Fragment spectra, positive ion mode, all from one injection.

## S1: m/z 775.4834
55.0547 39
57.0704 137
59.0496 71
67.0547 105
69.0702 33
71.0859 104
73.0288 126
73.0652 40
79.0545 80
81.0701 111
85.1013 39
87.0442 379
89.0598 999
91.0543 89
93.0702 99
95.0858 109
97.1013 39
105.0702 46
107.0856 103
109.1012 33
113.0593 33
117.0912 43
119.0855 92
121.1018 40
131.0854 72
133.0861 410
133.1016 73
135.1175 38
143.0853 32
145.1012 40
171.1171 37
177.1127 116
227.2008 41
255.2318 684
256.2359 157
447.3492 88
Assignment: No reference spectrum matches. No confident formula. By mass alone: 131.0854 C10H11+, 119.0855 C9H11+, 107.0856 C8H11+, 95.0858 C7H11+, 93.0702 C7H9+, 91.0543 C7H7+, 89.0598 C4H9O2+, 87.0442 C4H7O2+, 81.0701 C6H9+, 79.0545 C6H7+, 73.0288 C3H5O2+, 71.0859 C5H11+, 67.0547 C5H7+, 59.0496 C3H7O+, 57.0704 C4H9+. Commonly read as 89.0598 (polyethylene glycol unit), though other structures fit. Observed at 450 s.

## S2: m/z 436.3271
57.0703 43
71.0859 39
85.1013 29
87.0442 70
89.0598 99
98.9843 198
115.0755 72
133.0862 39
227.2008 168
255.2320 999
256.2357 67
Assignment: Likely formula C22H42O7 ([M+NH4]+, ion C22H46NO7+). (p = 0.80). Observed at 453 s.
Candidates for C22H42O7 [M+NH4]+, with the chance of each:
CCCCCCCCCCCCCC(=O)OCCOCCOCCOCC(=O)O (in silico) (0.16)
2-[2-[2-(2-acetyloxyethoxy)ethoxy]ethoxy]ethyl dodecanoate, CCCCCCCCCCCC(=O)OCCOCCOCCOCCOC(C)=O (0.09)
other (0.75)
Fragment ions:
m/z 255.2320 C16H31O2+
m/z 227.2008 C14H27O2+
m/z 115.0755 C6H11O2+
m/z 89.0598 C4H9O2+
m/z 87.0442 C4H7O2+
m/z 57.0703 C4H9+

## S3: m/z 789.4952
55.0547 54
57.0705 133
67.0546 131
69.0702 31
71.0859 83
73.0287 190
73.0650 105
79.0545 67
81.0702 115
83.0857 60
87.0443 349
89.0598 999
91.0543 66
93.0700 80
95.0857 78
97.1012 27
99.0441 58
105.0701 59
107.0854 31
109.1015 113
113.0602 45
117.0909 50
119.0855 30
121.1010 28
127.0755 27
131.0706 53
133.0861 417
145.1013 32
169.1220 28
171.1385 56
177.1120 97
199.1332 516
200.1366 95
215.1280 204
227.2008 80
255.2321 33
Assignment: Likely formula C39H74O14 ([M+Na]+, ion C39H74NaO14+). Another ion of the same compound would help confirm this. (p = 0.85). Observed at 453 s.
Fragment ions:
m/z 227.2008 C14H27O2+
m/z 215.1280 C11H19O4+
m/z 199.1332 C11H19O3+
m/z 171.1385 C10H19O2+
m/z 131.0706 C6H11O3+
m/z 117.0909 C6H13O2+
m/z 113.0602 C6H9O2+
m/z 109.1015 C8H13+
m/z 105.0701 C8H9+
m/z 99.0441 C5H7O2+
m/z 95.0857 C7H11+
m/z 93.0700 C7H9+
m/z 91.0543 C7H7+
m/z 89.0598 C4H9O2+
m/z 87.0443 C4H7O2+
m/z 83.0857 C6H11+
m/z 81.0702 C6H9+
m/z 79.0545 C6H7+
m/z 73.0650 C4H9O+
m/z 73.0287 C3H5O2+
m/z 71.0859 C5H11+
m/z 67.0546 C5H7+
m/z 57.0705 C4H9+
m/z 55.0547 C4H7+

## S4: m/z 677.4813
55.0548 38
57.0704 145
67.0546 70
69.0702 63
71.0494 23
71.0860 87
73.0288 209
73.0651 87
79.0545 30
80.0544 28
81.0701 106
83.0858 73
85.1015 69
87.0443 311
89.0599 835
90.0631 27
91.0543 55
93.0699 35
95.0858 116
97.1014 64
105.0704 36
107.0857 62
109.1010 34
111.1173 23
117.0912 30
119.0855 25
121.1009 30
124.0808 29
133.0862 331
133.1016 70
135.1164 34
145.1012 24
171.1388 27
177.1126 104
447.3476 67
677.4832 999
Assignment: Best ion formula, uncertain: C34H70NaO11+. Another ion of the same compound would help confirm this. (p = 0.64). Observed at 461 s.
Fragment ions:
m/z 677.4832 precursor
m/z 135.1164 C10H15+
m/z 109.1010 C8H13+
m/z 107.0857 C8H11+
m/z 105.0704 C8H9+
m/z 97.1014 C7H13+
m/z 95.0858 C7H11+
m/z 93.0699 C7H9+
m/z 91.0543 C7H7+
m/z 89.0599 C4H9O2+
m/z 87.0443 C4H7O2+
m/z 85.1015 C6H13+
m/z 83.0858 C6H11+
m/z 81.0701 C6H9+
m/z 73.0651 C4H9O+
m/z 73.0288 C3H5O2+
m/z 71.0860 C5H11+
m/z 69.0702 C5H9+
m/z 67.0546 C5H7+
m/z 57.0704 C4H9+
m/z 55.0548 C4H7+

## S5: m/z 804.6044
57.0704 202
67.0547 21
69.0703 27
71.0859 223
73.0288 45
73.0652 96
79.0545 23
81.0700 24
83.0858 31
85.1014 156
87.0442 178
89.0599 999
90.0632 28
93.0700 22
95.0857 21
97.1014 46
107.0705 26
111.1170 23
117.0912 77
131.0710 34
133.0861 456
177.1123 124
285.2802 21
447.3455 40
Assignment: Tentatively CCCCCCCCCCCCCCOCCOCCOCCOCCOCCOCCOCCOCCOCCOCCOCCOCCOCCO or a related isomer (C40H82O14, [M+NH4]+). Class: Organooxygen compounds. (p = 0.51). Observed at 463 s.
Candidates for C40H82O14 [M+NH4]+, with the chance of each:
CCCCCCCCCCCCCCOCCOCCOCCOCCOCCOCCOCCOCCOCCOCCOCCOCCOCCO (0.51)
other (0.49)
Fragment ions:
m/z 117.0912 C6H13O2+
m/z 97.1014 C7H13+
m/z 89.0599 C4H9O2+
m/z 87.0442 C4H7O2+
m/z 85.1014 C6H13+
m/z 73.0652 C4H9O+
m/z 73.0288 C3H5O2+
m/z 71.0859 C5H11+
m/z 57.0704 C4H9+

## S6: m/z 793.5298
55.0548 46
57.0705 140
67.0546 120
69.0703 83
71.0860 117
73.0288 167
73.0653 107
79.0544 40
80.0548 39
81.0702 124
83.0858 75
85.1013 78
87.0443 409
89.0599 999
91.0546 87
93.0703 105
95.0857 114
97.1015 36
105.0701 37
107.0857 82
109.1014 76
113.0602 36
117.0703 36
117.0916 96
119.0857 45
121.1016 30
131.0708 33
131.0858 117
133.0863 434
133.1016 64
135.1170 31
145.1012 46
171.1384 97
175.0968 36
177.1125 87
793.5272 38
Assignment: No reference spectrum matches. No confident formula. By mass alone: 171.1384 C10H19O2+, 131.0858 C10H11+, 117.0916 C6H13O2+, 109.1014 C8H13+, 107.0857 C8H11+, 95.0857 C7H11+, 93.0703 C7H9+, 91.0546 C7H7+, 89.0599 C4H9O2+, 87.0443 C4H7O2+, 85.1013 C6H13+, 83.0858 C6H11+, 81.0702 C6H9+, 73.0653 C4H9O+, 73.0288 C3H5O2+, 71.0860 C5H11+, 69.0703 C5H9+, 67.0546 C5H7+, 57.0705 C4H9+. Commonly read as 89.0599 (polyethylene glycol unit), though other structures fit. Observed at 465 s.

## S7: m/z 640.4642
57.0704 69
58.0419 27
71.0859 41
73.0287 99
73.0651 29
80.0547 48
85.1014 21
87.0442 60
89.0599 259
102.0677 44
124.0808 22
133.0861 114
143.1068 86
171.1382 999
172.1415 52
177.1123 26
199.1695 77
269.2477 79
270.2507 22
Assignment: Tentatively CCCCCCCC(=O)OCCOCCOCCOCCOCCOCCOCCOCCOC(=O)CCCCCCC or a related isomer (C32H62O11, [M+NH4]+). Class: Fatty Acyls. (p = 0.52). Observed at 468 s.
Candidates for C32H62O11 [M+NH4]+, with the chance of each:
CCCCCCCC(=O)OCCOCCOCCOCCOCCOCCOCCOCCOC(=O)CCCCCCC (0.35)
CCCCCCCCCC(=O)OCCOCCOCCOCCOCCOCCOCCOCCOC(=O)CCCCC (0.32)
other (0.33)
Fragment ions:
m/z 269.2477 C17H33O2+
m/z 199.1695 C12H23O2+
m/z 171.1382 C10H19O2+
m/z 143.1068 C8H15O2+
m/z 89.0599 C4H9O2+
m/z 87.0442 C4H7O2+
m/z 73.0287 C3H5O2+
m/z 71.0859 C5H11+
m/z 57.0704 C4H9+

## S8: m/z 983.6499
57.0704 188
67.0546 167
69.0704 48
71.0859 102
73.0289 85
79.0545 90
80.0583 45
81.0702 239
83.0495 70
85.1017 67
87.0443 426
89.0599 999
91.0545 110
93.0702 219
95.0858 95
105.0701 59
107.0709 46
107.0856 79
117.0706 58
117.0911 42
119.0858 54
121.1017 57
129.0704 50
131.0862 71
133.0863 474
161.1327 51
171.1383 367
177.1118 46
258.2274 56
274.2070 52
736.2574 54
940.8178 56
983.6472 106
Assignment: Likely formula C48H96O18 ([M+Na]+, ion C48H96NaO18+). Another ion of the same compound would help confirm this. (p = 0.85). Observed at 478 s.
Fragment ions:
m/z 983.6472 precursor
m/z 171.1383 C10H19O2+
m/z 161.1327 C12H17+
m/z 131.0862 C10H11+
m/z 129.0704 C10H9+
m/z 121.1017 C9H13+
m/z 119.0858 C9H11+
m/z 117.0911 C6H13O2+
m/z 117.0706 C9H9+
m/z 107.0856 C8H11+
m/z 107.0709 C4H11O3+
m/z 105.0701 C8H9+
m/z 95.0858 C7H11+
m/z 93.0702 C7H9+
m/z 91.0545 C7H7+
m/z 89.0599 C4H9O2+
m/z 87.0443 C4H7O2+
m/z 85.1017 C6H13+
m/z 83.0495 C5H7O+
m/z 81.0702 C6H9+
m/z 79.0545 C6H7+
m/z 73.0289 C3H5O2+
m/z 71.0859 C5H11+
m/z 69.0704 C5H9+
m/z 67.0546 C5H7+
m/z 57.0704 C4H9+

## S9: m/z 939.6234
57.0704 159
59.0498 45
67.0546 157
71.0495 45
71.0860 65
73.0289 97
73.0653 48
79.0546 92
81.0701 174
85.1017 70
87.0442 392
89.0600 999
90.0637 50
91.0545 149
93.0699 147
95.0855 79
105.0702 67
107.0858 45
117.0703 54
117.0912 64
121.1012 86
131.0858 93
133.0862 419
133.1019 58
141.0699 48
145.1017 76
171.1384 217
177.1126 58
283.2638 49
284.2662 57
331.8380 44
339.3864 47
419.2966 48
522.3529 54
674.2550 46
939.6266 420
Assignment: Tentatively CCCCCCCCCCCCCCCC(=O)OCCOCCOCCOCCOCCOCCOCCOCCOCCOCCOCCOCCOCCOCCOCCO or a related isomer (C46H92O17, [M+Na]+). Class: Fatty Acyls. Another ion of the same compound would help confirm this. (p = 0.66). Observed at 479 s.
Fragment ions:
m/z 939.6266 precursor
m/z 419.2966 C29H39O2+
m/z 283.2638 C18H35O2+
m/z 171.1384 C10H19O2+
m/z 145.1017 C11H13+
m/z 141.0699 C11H9+
m/z 131.0858 C10H11+
m/z 121.1012 C9H13+
m/z 117.0912 C6H13O2+
m/z 117.0703 C9H9+
m/z 107.0858 C8H11+
m/z 105.0702 C8H9+
m/z 95.0855 C7H11+
m/z 93.0699 C7H9+
m/z 91.0545 C7H7+
m/z 89.0600 C4H9O2+
m/z 87.0442 C4H7O2+
m/z 85.1017 C6H13+
m/z 81.0701 C6H9+
m/z 79.0546 C6H7+
m/z 73.0653 C4H9O+
m/z 73.0289 C3H5O2+
m/z 71.0860 C5H11+
m/z 71.0495 C4H7O+
m/z 67.0546 C5H7+
m/z 59.0498 C3H7O+
m/z 57.0704 C4H9+

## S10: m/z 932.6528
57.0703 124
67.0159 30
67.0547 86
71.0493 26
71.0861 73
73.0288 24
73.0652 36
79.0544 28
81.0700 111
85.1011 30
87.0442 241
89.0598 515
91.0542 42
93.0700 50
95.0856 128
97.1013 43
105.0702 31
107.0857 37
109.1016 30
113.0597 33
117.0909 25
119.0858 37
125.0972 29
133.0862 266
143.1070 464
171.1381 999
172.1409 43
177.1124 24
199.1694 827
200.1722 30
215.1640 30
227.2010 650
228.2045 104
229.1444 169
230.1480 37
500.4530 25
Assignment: Best ion formula, uncertain: C46H94NO17+. (p = 0.56). Observed at 486 s.
Candidates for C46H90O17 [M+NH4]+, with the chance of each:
CCCCCCCCCC(=O)OCCOCCOCCOCCOCCOCCOCCOCCOCCOCCOCCOCCOCCOCCOC(=O)CCCCCCC (in silico) (0.08)
CCCCCCCCCC(=O)OCCOCCOCCOCCOCCOCCOCCOCCOCCOCCOCCOCCOCCOCCOC(=O)C(CC)CCCC (in silico) (0.04)
other (0.88)
Fragment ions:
m/z 229.1444 C12H21O4+
m/z 227.2010 C14H27O2+
m/z 199.1694 C12H23O2+
m/z 171.1381 C10H19O2+
m/z 143.1070 C8H15O2+
m/z 97.1013 C7H13+
m/z 95.0856 C7H11+
m/z 93.0700 C7H9+
m/z 91.0542 C7H7+
m/z 89.0598 C4H9O2+
m/z 87.0442 C4H7O2+
m/z 81.0700 C6H9+
m/z 71.0861 C5H11+
m/z 67.0547 C5H7+
m/z 57.0703 C4H9+

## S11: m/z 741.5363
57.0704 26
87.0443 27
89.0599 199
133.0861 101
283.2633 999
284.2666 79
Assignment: [M+H]+ of C38H76O13; probably CCCCCCCCCCCCCCCC(=O)OCCOCCOCCOCCOCCOCCOCCOCCOCCOCCOCCO or a near isomer. (p = 0.74). Observed at 487 s.
Candidates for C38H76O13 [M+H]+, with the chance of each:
CCCCCCCCCCCCCCCC(=O)OCCOCCOCCOCCOCCOCCOCCOCCOCCOCCOCCO (0.74)
other (0.26)
Fragment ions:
m/z 283.2633 C18H35O2+
m/z 89.0599 C4H9O2+

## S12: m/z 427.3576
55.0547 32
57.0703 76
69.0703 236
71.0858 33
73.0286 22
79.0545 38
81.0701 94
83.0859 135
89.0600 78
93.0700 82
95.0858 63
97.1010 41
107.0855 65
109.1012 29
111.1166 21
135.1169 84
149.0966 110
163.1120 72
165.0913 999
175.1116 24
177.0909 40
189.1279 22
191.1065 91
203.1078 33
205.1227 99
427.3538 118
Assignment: Tentatively CC(C)=CCCC(C)=CCCC(C)CCCC1(C)CCc2c(C)c(O)c(C)c(C)c2O1 or a related isomer (C29H46O2, [M+H]+). Class: Prenol lipids. (p = 0.52). Observed at 487 s.
Candidates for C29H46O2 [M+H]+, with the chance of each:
CC(C)=CCCC(C)=CCCC(C)CCCC1(C)CCc2c(C)c(O)c(C)c(C)c2O1 (0.44)
other (0.56)
Fragment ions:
m/z 427.3538 precursor
m/z 205.1227 C13H17O2+
m/z 191.1065 C12H15O2+
m/z 165.0913 C10H13O2+
m/z 163.1120 C11H15O+
m/z 149.0966 C10H13O+
m/z 135.1169 C10H15+
m/z 107.0855 C8H11+
m/z 97.1010 C7H13+
m/z 95.0858 C7H11+
m/z 93.0700 C7H9+
m/z 83.0859 C6H11+
m/z 81.0701 C6H9+
m/z 69.0703 C5H9+
m/z 57.0703 C4H9+

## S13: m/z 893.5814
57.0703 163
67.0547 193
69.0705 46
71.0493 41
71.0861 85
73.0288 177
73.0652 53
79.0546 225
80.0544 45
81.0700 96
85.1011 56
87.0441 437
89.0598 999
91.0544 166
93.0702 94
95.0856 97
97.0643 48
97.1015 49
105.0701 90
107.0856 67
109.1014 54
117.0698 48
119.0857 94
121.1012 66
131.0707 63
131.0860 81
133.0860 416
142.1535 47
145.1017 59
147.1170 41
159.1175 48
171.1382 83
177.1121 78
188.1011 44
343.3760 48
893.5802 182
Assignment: Likely formula C44H86O16 ([M+Na]+, ion C44H86NaO16+). Another ion of the same compound would help confirm this. (p = 0.70). Observed at 488 s.
Fragment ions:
m/z 893.5802 precursor
m/z 171.1382 C10H19O2+
m/z 159.1175 C12H15+
m/z 147.1170 C11H15+
m/z 145.1017 C11H13+
m/z 131.0860 C10H11+
m/z 131.0707 C6H11O3+
m/z 121.1012 C9H13+
m/z 119.0857 C9H11+
m/z 117.0698 C9H9+
m/z 109.1014 C8H13+
m/z 107.0856 C8H11+
m/z 105.0701 C8H9+
m/z 97.1015 C7H13+
m/z 97.0643 C6H9O+
m/z 95.0856 C7H11+
m/z 93.0702 C7H9+
m/z 91.0544 C7H7+
m/z 89.0598 C4H9O2+
m/z 87.0441 C4H7O2+
m/z 85.1011 C6H13+
m/z 81.0700 C6H9+
m/z 79.0546 C6H7+
m/z 73.0652 C4H9O+
m/z 73.0288 C3H5O2+
m/z 71.0861 C5H11+
m/z 71.0493 C4H7O+
m/z 69.0705 C5H9+
m/z 67.0547 C5H7+
m/z 57.0703 C4H9+

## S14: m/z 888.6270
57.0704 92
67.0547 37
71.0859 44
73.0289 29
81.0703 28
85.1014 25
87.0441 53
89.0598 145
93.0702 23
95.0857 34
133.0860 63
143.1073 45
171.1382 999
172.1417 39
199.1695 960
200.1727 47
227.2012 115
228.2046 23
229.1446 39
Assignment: Likely formula C44H86O16 ([M+NH4]+, ion C44H90NO16+). (p = 0.75). Observed at 488 s.
Fragment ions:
m/z 227.2012 C14H27O2+
m/z 199.1695 C12H23O2+
m/z 171.1382 C10H19O2+
m/z 143.1073 C8H15O2+
m/z 89.0598 C4H9O2+
m/z 87.0441 C4H7O2+
m/z 71.0859 C5H11+
m/z 57.0704 C4H9+

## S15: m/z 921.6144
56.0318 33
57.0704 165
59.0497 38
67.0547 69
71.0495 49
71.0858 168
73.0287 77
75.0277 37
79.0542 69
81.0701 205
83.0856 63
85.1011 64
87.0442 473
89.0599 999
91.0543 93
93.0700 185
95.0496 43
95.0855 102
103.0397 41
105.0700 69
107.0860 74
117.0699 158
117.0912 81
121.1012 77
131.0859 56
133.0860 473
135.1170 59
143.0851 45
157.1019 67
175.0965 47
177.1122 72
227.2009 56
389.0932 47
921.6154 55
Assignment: Tentatively CCCCCCCCC=CCCCCCCCC(=O)OCCOCCOCCOCCOCCOCCOCCOCCOCCOCCOCCOCCOCCOCCO or a related isomer (C46H90O16, [M+Na]+). Another ion of the same compound would help confirm this. (p = 0.62). Observed at 489 s.
Fragment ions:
m/z 921.6154 precursor
m/z 227.2009 C14H27O2+
m/z 175.0965 C8H15O4+
m/z 157.1019 C12H13+
m/z 143.0851 C11H11+
m/z 135.1170 C10H15+
m/z 131.0859 C10H11+
m/z 121.1012 C9H13+
m/z 117.0912 C6H13O2+
m/z 117.0699 C9H9+
m/z 107.0860 C8H11+
m/z 105.0700 C8H9+
m/z 103.0397 C4H7O3+
m/z 95.0855 C7H11+
m/z 95.0496 C6H7O+
m/z 93.0700 C7H9+
m/z 91.0543 C7H7+
m/z 89.0599 C4H9O2+
m/z 87.0442 C4H7O2+
m/z 85.1011 C6H13+
m/z 83.0856 C6H11+
m/z 81.0701 C6H9+
m/z 79.0542 C6H7+
m/z 73.0287 C3H5O2+
m/z 71.0858 C5H11+
m/z 71.0495 C4H7O+
m/z 67.0547 C5H7+
m/z 57.0704 C4H9+

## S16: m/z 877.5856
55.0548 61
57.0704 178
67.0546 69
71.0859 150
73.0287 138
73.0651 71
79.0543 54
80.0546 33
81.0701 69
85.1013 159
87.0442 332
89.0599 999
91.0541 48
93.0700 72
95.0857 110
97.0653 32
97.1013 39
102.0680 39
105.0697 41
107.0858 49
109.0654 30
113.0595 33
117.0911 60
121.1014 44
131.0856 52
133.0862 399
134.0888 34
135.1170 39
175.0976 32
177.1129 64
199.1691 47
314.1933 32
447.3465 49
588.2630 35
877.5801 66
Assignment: Best ion formula, uncertain: C44H86NaO15+. Another ion of the same compound would help confirm this. (p = 0.68). Observed at 491 s.
Fragment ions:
m/z 877.5801 precursor
m/z 199.1691 C12H23O2+
m/z 131.0856 C10H11+
m/z 121.1014 C9H13+
m/z 117.0911 C6H13O2+
m/z 107.0858 C8H11+
m/z 105.0697 C8H9+
m/z 95.0857 C7H11+
m/z 93.0700 C7H9+
m/z 91.0541 C7H7+
m/z 89.0599 C4H9O2+
m/z 87.0442 C4H7O2+
m/z 85.1013 C6H13+
m/z 81.0701 C6H9+
m/z 79.0543 C6H7+
m/z 73.0651 C4H9O+
m/z 73.0287 C3H5O2+
m/z 71.0859 C5H11+
m/z 67.0546 C5H7+
m/z 57.0704 C4H9+
m/z 55.0548 C4H7+

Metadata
Organism: Homo sapiens
MS platform: Q Exactive
Sample metadata: extract: 50% methanol; method: C18 RP-UHPLC Q Exactive positive; swab type: S1; material: feces
Dataset: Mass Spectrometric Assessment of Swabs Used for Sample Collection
